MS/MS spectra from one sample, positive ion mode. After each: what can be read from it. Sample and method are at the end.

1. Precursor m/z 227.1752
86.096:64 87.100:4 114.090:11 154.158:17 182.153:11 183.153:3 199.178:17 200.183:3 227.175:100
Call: Tentatively Cyclo(L-leucyl-leucyl), CC(C)CC1NC(=O)C(CC(C)C)NC1=O or a related isomer (C12H22N2O2, [M+H]+). RT 2.8 min.
Possible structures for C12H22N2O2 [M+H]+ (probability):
- Cyclo(L-leucyl-leucyl), CC(C)CC1NC(=O)C(CC(C)C)NC1=O: 51%
- Cyclo-(Leu-Ile), CCC(C)C1N=C(O)C(CC(C)C)N=C1O: 4%
- something else: 45%
Peak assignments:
- 86.096 = C5H12N+
- 114.090 = C6H12NO+
- 154.158 = C10H20N+
- 182.153 = C11H20NO+
- 199.178 = C11H23N2O+
- 227.175 = C12H23N2O2+ (precursor)

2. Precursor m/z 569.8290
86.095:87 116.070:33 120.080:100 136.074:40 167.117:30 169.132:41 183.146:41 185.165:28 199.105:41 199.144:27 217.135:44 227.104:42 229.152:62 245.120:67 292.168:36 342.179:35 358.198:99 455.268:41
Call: Fragments with one fitting formula: 116.070 C5H10NO2+. RT 2.8 min.

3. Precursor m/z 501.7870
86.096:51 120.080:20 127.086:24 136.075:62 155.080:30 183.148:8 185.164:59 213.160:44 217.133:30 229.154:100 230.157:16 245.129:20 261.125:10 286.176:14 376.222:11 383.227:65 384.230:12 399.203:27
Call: Fragments with one fitting formula: 86.096 C5H12N+. RT 2.9 min.

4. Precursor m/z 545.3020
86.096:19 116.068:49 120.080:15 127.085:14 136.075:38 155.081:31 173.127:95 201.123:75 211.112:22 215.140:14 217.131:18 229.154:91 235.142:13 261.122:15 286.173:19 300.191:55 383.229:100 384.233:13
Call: Fragments with one fitting formula: 86.096 C5H12N+. RT 2.9 min.

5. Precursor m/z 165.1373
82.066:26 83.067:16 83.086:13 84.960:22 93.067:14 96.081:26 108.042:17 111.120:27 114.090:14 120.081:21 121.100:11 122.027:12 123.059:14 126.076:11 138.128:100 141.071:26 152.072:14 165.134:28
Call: Ion formula probably C10H17N2+. A better scan would help confirm this. RT 3.3 min.

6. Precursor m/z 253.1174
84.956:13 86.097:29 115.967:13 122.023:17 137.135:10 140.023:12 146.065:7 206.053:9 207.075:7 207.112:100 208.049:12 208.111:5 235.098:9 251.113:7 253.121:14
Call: C12H17N2O4+; most likely C12H16N2O4 as [M+H]+. No structure assigned. A better scan would help confirm this. RT 3.3 min.
Peak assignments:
- 86.097 = C5H12N+
- 122.023 = C6H4NO2+
- 207.075 = C10H11N2O3+
- 207.112 = C11H15N2O2+

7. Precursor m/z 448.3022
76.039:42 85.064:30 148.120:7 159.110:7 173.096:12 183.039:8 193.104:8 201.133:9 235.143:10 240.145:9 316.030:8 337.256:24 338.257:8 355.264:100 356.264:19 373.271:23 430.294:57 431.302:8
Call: C26H42NO5+; most likely C26H41NO5 as [M+H]+. No structure assigned. A better scan would help confirm this. RT 3.4 min.
Possible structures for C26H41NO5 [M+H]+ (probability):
- 7-oxo-glycolithocholate, CC(CCC(=O)NCC(=O)O)C1CCC2C3C(=O)CC4CC(O)CCC4(C)C3CCC12C: 8%
- CC(CCC(=O)NCC(=O)O)C1CCC2C3CC(=O)C4CC(O)CCC4(C)C3CCC12C (in silico): 7%
- something else: 85%
Peak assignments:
- 76.039 = C2H6NO2+
- 85.064 = C5H9O+
- 173.096 = C12H13O+
- 373.271 = C24H37O3+
- 430.294 = C26H40NO4+

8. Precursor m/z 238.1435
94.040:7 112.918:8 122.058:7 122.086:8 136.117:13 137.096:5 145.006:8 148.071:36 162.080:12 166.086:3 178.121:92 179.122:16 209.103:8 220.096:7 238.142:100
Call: C13H20NO3+; most likely C13H19NO3 as [M+H]+. No structure assigned. A better scan would help confirm this. RT 3.4 min.
Peak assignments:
- 122.058 = C7H8NO+
- 137.096 = C9H13O+
- 178.121 = C11H16NO+
- 238.142 = C13H20NO3+ (precursor)

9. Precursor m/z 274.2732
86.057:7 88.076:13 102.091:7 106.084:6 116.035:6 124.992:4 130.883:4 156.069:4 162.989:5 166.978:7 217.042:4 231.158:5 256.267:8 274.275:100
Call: Tentatively Lauryldiethanolamine, CCCCCCCCCCCCN(CCO)CCO or a related isomer (C16H35NO2, [M+H]+). RT 3.4 min.

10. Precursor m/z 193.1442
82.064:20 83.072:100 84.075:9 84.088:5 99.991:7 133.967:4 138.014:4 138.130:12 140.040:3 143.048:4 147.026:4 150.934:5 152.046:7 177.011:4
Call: Ion formula probably C10H17N4+. A better scan would help confirm this. RT 3.5 min.
Peak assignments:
- 82.064 = C5H8N+

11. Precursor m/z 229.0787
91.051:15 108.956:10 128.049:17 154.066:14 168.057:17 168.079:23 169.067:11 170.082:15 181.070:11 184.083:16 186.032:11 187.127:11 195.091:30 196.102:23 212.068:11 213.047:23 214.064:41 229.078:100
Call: Ion formula probably C13H13N2S+. A better scan would help confirm this. RT 3.5 min.

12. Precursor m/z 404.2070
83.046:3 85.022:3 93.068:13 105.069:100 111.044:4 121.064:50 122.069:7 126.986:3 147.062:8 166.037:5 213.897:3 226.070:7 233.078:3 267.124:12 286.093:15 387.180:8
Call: Ion formula probably C23H26N5O2+. RT 3.6 min.
Possible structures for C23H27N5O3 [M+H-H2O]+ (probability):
- Prazobind, COc1cc2nc(N3CCN(C(=O)C4=CC5C=CC4CC5)CC3)nc(N)c2cc1OC: 30%
- something else: 70%
Peak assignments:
- 105.069 = C8H9+
- 121.064 = C8H9O+
- 226.070 = C11H8N5O+
- 267.124 = C15H15N4O+
- 387.180 = C23H23N4O2+

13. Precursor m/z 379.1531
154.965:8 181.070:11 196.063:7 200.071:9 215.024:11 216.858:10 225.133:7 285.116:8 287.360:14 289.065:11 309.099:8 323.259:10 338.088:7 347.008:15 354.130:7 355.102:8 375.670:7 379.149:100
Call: Ion formula probably C21H24NaO5+. A better scan would help confirm this. RT 4.2 min.

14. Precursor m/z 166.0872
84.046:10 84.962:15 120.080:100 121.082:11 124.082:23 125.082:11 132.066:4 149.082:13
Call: Ion formula probably C9H12NO2+. A better scan would help confirm this. RT 7.8 min.
Possible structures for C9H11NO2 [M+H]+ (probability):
- Phenylalanine, NC(Cc1ccccc1)C(=O)O: 47%
- something else: 53%
Peak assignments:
- 149.082 = C9H11NO+•

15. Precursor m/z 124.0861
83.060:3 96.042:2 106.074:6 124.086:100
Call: The ion is C6H10N3+. A better scan would help confirm this. RT 8.3 min.

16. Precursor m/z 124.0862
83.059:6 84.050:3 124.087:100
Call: The ion is C6H10N3+. A better scan would help confirm this. RT 8.6 min.
Peak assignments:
- 83.059 = C4H7N2+
- 124.087 = C6H10N3+ (precursor)

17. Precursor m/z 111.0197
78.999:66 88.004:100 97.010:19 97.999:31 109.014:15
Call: Ion formula probably C2H8O3P+. A better scan would help confirm this. Much of the strong signal is not assigned to this ion. RT 8.8 min.

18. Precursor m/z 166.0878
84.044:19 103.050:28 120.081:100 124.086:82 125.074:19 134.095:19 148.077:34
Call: Mass differences fit H2O to 148.077. Fragments with one fitting formula: 84.044 C4H6NO+. RT 9.1 min.

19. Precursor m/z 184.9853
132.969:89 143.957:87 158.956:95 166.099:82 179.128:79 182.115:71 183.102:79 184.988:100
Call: Likely inorganic or metal-containing ion. A better scan would help confirm this. RT 9.3 min.

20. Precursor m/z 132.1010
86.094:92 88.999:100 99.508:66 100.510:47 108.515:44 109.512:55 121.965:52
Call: Ion formula probably C6H14NO2+. Much of the strong signal is not assigned to this ion. RT 9.4 min.

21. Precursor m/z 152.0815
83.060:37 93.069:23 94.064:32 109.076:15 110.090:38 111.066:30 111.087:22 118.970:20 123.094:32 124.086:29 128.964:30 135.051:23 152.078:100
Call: C7H10N3O+; most likely C7H9N3O as [M+H]+. No structure assigned. RT 9.5 min.

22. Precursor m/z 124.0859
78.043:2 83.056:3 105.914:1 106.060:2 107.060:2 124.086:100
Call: The ion is C6H10N3+. A better scan would help confirm this. RT 9.5 min.

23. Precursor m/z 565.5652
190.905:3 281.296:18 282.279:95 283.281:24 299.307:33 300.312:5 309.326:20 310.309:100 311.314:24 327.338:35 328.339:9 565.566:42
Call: [M+H]+ of C36H72N2O2; probably N-[2-(hexadecanoylamino)ethyl]octadecanamide, CCCCCCCCCCCCCCCCCC(=O)NCCNC(=O)CCCCCCCCCCCCCCC or a near isomer. RT 9.6 min.
Possible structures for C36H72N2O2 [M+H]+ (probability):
- N-[2-(hexadecanoylamino)ethyl]octadecanamide, CCCCCCCCCCCCCCCCCC(=O)NCCNC(=O)CCCCCCCCCCCCCCC: 73%
- something else: 27%
Peak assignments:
- 282.279 = C18H36NO+
- 309.326 = C20H41N2+
- 310.309 = C20H40NO+
- 327.338 = C20H43N2O+
- 565.566 = C36H73N2O2+ (precursor)

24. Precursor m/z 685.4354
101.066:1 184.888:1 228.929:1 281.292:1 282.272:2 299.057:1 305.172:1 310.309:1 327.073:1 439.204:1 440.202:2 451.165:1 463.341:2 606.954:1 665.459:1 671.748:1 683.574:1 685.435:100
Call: Ion formula probably C42H63NaO4P+. A better scan would help confirm this. RT 9.6 min.

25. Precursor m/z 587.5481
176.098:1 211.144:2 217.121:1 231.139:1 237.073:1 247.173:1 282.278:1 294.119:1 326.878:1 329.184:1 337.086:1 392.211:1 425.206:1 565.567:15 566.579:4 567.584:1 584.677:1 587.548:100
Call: The ion is C36H72N2NaO2+. Another ion of the same compound would help confirm this. RT 9.6 min.

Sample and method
Mass spectrometer: maXis
Study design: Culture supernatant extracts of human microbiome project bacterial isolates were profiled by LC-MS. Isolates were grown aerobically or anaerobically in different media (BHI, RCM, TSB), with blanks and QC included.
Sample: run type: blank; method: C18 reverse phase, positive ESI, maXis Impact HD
Dataset: HMP cultures full set
